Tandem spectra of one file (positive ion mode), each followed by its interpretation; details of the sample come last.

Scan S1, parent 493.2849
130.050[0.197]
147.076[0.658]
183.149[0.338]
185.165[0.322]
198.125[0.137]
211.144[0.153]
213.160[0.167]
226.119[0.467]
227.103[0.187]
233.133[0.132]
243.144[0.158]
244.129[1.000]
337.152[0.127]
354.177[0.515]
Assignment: No formula scored well. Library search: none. Eluted at 3.9 min.

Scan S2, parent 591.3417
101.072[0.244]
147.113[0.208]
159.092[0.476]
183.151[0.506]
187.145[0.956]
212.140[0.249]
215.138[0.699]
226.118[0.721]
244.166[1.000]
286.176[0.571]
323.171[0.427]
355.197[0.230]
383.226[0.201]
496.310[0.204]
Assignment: Fragments with one fitting formula: 101.072 C4H9N2O+. No formula scored well. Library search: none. Eluted at 4.0 min.

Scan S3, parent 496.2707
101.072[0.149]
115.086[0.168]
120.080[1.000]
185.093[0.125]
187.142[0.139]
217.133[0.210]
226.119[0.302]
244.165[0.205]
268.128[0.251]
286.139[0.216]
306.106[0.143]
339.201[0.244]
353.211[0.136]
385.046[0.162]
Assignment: Fragments with one fitting formula: 115.086 C5H11N2O+, 101.072 C4H9N2O+. No formula scored well. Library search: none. Eluted at 4.1 min.

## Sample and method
Species: Homo sapiens
Instrument: maXis
Material: breast milk
Method: RPLC positive mode, maXis impact HD
Project: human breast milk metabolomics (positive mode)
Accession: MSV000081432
